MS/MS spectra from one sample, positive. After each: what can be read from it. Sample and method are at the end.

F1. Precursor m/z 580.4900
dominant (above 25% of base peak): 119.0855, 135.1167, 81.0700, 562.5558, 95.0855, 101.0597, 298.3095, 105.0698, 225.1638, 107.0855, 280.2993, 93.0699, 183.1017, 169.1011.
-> Tentative composition C33H67NNaO5+. This ion alone may not settle the call. Retention 6.7 min.
Annotated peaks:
81.0700 C6H9+
93.0699 C7H9+
95.0855 C7H11+
101.0597 C5H9O2+
105.0698 C8H9+
107.0855 C8H11+
119.0855 C9H11+
169.1011 C13H13+
183.1017 C10H15O3+
225.1638 C17H21+
280.2993 C19H38N+
298.3095 C19H40NO+

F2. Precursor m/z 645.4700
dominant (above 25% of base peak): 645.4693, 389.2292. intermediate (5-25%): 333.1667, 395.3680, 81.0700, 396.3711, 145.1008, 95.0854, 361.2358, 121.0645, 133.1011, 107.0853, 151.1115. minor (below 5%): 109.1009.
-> Likely formula C37H66O7 ([M+Na]+, ion C37H66NaO7+). Retention 6.9 min.
Annotated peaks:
81.0700 C6H9+
95.0854 C7H11+
107.0853 C8H11+
109.1009 C8H13+
121.0645 C8H9O+
145.1008 C11H13+
151.1115 C10H15O+
333.1667 C17H26NaO5+
389.2292 C21H34NaO5+
395.3680 C29H47+
645.4693 C37H66NaO7+ (precursor)

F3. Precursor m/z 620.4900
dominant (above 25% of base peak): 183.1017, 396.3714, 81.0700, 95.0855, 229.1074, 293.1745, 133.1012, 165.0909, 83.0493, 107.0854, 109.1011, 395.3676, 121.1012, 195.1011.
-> Low-mass fragments fit 109.1011 C8H13+, 107.0854 C8H11+, 95.0855 C7H11+, 81.0700 C6H9+. Retention 6.8 min.

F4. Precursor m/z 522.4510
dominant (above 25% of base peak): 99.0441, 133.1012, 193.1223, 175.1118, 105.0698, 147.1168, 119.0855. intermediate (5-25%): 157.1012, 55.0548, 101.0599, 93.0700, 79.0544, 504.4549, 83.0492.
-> Ranked ion formulas (unconfirmed): C32H60NO4+, score 0.73. Under C32H60NO4+: fragment formulas: 193.1223 C12H17O2+, 175.1118 C12H15O+, 157.1012 C12H13+, 147.1168 C11H15+, 119.0855 C9H11+, 105.0698 C8H9+, 101.0599 C5H9O2+, 99.0441 C5H7O2+, 93.0700 C7H9+, 83.0492 C5H7O+, 79.0544 C6H7+, 55.0548 C4H7+. Retention 6.9 min.

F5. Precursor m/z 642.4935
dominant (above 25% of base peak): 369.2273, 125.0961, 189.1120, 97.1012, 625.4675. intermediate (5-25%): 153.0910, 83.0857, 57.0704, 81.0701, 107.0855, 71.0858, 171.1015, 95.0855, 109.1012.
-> Likely formula C36H64O8 ([M+NH4]+, ion C36H68NO8+). This ion alone may not settle the call. Retention 6.9 min.
Annotated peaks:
57.0704 C4H9+
71.0858 C5H11+
81.0701 C6H9+
83.0857 C6H11+
95.0855 C7H11+
97.1012 C7H13+
107.0855 C8H11+
109.1012 C8H13+
153.0910 C9H13O2+
171.1015 C9H15O3+
189.1120 C9H17O4+
369.2273 C20H33O6+
625.4675 C36H65O8+ (loss of NH3)

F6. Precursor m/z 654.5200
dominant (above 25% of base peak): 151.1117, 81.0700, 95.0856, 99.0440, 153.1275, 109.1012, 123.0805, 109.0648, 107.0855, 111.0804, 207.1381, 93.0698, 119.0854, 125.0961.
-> Low-mass fragments fit 119.0854 C9H11+, 109.1012 C8H13+, 107.0855 C8H11+, 95.0856 C7H11+, 93.0698 C7H9+, 81.0700 C6H9+. Retention 6.8 min.

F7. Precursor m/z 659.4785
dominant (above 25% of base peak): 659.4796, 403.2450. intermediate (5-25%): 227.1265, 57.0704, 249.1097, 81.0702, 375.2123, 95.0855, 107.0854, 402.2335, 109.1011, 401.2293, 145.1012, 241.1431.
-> Low-mass fragments fit 145.1012 C11H13+, 109.1011 C8H13+, 107.0854 C8H11+, 95.0855 C7H11+, 81.0702 C6H9+, 57.0704 C4H9+. Retention 6.8 min.

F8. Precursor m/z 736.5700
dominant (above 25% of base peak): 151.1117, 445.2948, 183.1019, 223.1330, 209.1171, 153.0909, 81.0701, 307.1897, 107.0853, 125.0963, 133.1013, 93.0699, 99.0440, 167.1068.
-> Low-mass fragments fit 107.0853 C8H11+, 93.0699 C7H9+, 81.0701 C6H9+. Retention 6.9 min.

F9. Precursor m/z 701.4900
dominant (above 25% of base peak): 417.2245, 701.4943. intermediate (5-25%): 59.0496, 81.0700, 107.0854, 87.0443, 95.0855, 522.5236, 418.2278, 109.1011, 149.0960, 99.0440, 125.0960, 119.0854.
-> Low-mass fragments fit 119.0854 C9H11+, 109.1011 C8H13+, 107.0854 C8H11+, 95.0855 C7H11+, 87.0443 C4H7O2+, 81.0700 C6H9+, 59.0496 C3H7O+. Retention 6.9 min.

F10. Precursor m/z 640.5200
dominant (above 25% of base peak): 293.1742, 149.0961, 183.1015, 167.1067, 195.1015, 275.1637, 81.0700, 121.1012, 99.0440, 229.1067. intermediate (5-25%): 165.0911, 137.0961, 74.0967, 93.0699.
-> Low-mass fragments fit 93.0699 C7H9+, 81.0700 C6H9+, 74.0967 C4H12N+. Retention 6.9 min.

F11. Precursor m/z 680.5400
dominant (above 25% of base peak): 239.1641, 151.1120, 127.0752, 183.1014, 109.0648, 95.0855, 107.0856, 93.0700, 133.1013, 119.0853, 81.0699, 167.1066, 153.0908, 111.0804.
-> Low-mass fragments fit 119.0853 C9H11+, 107.0856 C8H11+, 95.0855 C7H11+, 93.0700 C7H9+, 81.0699 C6H9+. Ranked ion formulas (unconfirmed): C35H74N3O9+, score 0.20. Retention 6.7 min.

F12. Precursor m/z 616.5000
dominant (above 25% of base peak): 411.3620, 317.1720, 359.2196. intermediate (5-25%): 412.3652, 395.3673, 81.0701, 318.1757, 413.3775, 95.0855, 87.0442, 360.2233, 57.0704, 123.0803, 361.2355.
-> Low-mass fragments fit 95.0855 C7H11+, 87.0442 C4H7O2+, 81.0701 C6H9+, 57.0704 C4H9+. Retention 6.7 min.

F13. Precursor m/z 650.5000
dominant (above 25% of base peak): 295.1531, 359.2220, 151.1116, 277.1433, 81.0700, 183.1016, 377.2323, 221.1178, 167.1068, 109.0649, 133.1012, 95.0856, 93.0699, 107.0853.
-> Ranked ion formulas (unconfirmed): C38H68NO7+, score 0.51. Top candidate: [M+H]+ of C38H67NO7. Under C38H68NO7+: fragments: 377.2323 C22H33O5+, 295.1531 C16H23O5+, 277.1433 C16H21O4+, 221.1178 C13H17O3+, 183.1016 C10H15O3+, 167.1068 C10H15O2+, 151.1116 C10H15O+, 109.0649 C7H9O+, 107.0853 C8H11+, 95.0856 C7H11+, 93.0699 C7H9+, 81.0700 C6H9+. Retention 6.8 min.

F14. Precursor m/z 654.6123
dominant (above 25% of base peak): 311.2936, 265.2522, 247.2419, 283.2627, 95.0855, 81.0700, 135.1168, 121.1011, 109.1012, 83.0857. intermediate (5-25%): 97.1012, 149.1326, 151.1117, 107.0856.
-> Low-mass fragments fit 149.1326 C11H17+, 109.1012 C8H13+, 107.0856 C8H11+, 97.1012 C7H13+, 95.0855 C7H11+, 83.0857 C6H11+, 81.0700 C6H9+. Retention 6.9 min.

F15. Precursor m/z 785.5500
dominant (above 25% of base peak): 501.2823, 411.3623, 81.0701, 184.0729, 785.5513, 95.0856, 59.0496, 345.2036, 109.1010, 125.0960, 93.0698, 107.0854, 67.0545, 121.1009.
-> Low-mass fragments fit 109.1010 C8H13+, 107.0854 C8H11+, 95.0856 C7H11+, 93.0698 C7H9+, 81.0701 C6H9+, 67.0545 C5H7+, 59.0496 C3H7O+. Retention 6.9 min.

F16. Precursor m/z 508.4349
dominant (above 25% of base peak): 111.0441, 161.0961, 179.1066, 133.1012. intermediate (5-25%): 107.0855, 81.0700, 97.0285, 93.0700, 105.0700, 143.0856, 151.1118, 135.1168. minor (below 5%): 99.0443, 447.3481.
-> Likely formula C31H54O4 ([M+NH4]+, ion C31H58NO4+). Retention 6.7 min.
Annotated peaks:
81.0700 C6H9+
93.0700 C7H9+
97.0285 C5H5O2+
105.0700 C8H9+
107.0855 C8H11+
111.0441 C6H7O2+
143.0856 C11H11+
151.1118 C10H15O+
161.0961 C11H13O+
179.1066 C11H15O2+

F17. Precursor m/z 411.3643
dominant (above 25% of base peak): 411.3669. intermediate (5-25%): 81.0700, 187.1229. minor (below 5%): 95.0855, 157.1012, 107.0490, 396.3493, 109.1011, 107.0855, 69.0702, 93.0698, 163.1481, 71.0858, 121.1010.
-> Low-mass fragments fit 163.1481 C12H19+, 157.1012 C12H13+, 109.1011 C8H13+, 107.0855 C8H11+, 95.0855 C7H11+, 93.0698 C7H9+, 81.0700 C6H9+, 71.0858 C5H11+, 69.0702 C5H9+. Retention 6.7 min.

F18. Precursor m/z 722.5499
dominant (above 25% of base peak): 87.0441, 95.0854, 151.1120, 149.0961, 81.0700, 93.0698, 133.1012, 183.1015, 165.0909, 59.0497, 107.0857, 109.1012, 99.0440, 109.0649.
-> Ranked ion formulas (unconfirmed): C37H76N3O10+, score 0.59. Top candidate: [M+NH4]+ of C37H72N2O10. Under C37H76N3O10+: fragments: 183.1015 C10H15O3+, 165.0909 C10H13O2+, 151.1120 C10H15O+, 109.1012 C8H13+, 109.0649 C7H9O+, 107.0857 C8H11+, 99.0440 C5H7O2+, 95.0854 C7H11+, 93.0698 C7H9+, 87.0441 C4H7O2+, 81.0700 C6H9+, 59.0497 C3H7O+. Retention 6.8 min.

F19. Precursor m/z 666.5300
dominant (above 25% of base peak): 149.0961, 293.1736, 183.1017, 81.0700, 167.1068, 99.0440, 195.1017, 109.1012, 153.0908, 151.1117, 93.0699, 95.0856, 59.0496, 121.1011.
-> Tentative composition C39H72NO7+. A better scan would help confirm this. Retention 6.8 min.
Annotated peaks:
59.0496 C3H7O+
81.0700 C6H9+
93.0699 C7H9+
95.0856 C7H11+
99.0440 C5H7O2+
109.1012 C8H13+
151.1117 C10H15O+
153.0908 C9H13O2+
167.1068 C10H15O2+
183.1017 C10H15O3+
195.1017 C11H15O3+
293.1736 C17H25O4+

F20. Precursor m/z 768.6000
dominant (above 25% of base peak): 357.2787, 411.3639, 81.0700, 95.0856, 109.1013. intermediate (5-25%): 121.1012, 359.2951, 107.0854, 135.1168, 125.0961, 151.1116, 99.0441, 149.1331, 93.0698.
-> Tentative composition C44H82NO9+. A better scan would help confirm this. Retention 6.9 min.
Annotated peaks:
81.0700 C6H9+
93.0698 C7H9+
95.0856 C7H11+
99.0441 C5H7O2+
107.0854 C8H11+
109.1013 C8H13+
149.1331 C11H17+
151.1116 C10H15O+
357.2787 C24H37O2+
359.2951 C24H39O2+
411.3639 C29H47O+

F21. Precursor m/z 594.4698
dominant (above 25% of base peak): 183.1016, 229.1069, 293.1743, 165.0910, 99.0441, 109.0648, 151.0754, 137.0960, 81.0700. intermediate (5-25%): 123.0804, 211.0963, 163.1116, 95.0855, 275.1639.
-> Low-mass fragments fit 95.0855 C7H11+, 81.0700 C6H9+. Ranked ion formulas (unconfirmed): C35H64NO6+, score 0.43. Retention 6.8 min.

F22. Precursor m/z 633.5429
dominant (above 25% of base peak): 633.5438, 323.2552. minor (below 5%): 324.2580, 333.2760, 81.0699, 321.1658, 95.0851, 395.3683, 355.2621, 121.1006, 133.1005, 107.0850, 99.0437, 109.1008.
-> Tentative composition C40H73O5+. A better scan would help confirm this. Retention 6.9 min.

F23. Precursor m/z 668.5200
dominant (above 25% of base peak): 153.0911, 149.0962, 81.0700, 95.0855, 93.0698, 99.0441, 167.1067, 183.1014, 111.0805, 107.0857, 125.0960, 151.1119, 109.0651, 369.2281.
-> Low-mass fragments fit 109.0651 C7H9O+, 107.0857 C8H11+, 95.0855 C7H11+, 93.0698 C7H9+, 81.0700 C6H9+. Ranked ion formulas (unconfirmed): C42H70NO5+, score 0.15. Retention 6.8 min.

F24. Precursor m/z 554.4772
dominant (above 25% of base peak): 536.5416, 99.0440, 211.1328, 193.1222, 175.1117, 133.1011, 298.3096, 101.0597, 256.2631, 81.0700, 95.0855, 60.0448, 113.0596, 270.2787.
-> Tentative composition C33H64NO5+. A better scan would help confirm this. Retention 6.9 min.
Annotated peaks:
60.0448 C2H6NO+
81.0700 C6H9+
95.0855 C7H11+
99.0440 C5H7O2+
101.0597 C5H9O2+
113.0596 C6H9O2+
175.1117 C12H15O+
193.1222 C12H17O2+
211.1328 C12H19O3+
256.2631 C16H34NO+
270.2787 C17H36NO+
298.3096 C19H40NO+

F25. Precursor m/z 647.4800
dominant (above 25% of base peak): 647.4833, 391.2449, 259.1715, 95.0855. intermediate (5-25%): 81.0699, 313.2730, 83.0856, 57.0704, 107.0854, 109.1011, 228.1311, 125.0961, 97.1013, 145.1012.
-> Low-mass fragments fit 145.1012 C11H13+, 109.1011 C8H13+, 107.0854 C8H11+, 97.1013 C7H13+, 95.0855 C7H11+, 83.0856 C6H11+, 81.0699 C6H9+, 57.0704 C4H9+. Retention 6.7 min.

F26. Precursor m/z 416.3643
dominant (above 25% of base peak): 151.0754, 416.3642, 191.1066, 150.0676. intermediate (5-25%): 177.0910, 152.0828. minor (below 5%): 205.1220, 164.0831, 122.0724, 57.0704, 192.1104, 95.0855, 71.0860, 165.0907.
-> Ranked ion formulas (unconfirmed): C24H51NO2P+, score 0.10. Retention 6.8 min.

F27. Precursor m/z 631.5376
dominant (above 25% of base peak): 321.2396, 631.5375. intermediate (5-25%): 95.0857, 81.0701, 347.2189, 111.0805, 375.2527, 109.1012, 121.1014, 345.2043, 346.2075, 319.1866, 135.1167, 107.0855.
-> Low-mass fragments fit 109.1012 C8H13+, 107.0855 C8H11+, 95.0857 C7H11+, 81.0701 C6H9+. Retention 6.7 min.

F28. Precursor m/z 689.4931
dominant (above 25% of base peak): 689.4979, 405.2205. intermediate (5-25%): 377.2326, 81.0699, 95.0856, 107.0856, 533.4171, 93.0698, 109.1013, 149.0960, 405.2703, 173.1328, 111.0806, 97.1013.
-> Low-mass fragments fit 173.1328 C13H17+, 109.1013 C8H13+, 107.0856 C8H11+, 97.1013 C7H13+, 95.0856 C7H11+, 93.0698 C7H9+, 81.0699 C6H9+. Retention 6.8 min.

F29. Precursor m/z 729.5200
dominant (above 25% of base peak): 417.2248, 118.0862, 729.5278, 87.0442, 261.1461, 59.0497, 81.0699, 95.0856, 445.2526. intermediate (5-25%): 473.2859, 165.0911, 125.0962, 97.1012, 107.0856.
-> Low-mass fragments fit 118.0862 C5H12NO2+, 107.0856 C8H11+, 97.1012 C7H13+, 95.0856 C7H11+, 87.0442 C4H7O2+, 81.0699 C6H9+, 59.0497 C3H7O+. Retention 6.9 min.

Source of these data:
Organism: Homo sapiens
MS platform: Q Exactive
Clinical group: healthy
Method: C18 positive ESI, Q Exactive
Extract: ethanol-water (9:1)
Material: feces
Dataset: Amerindians UrbanizationGradient
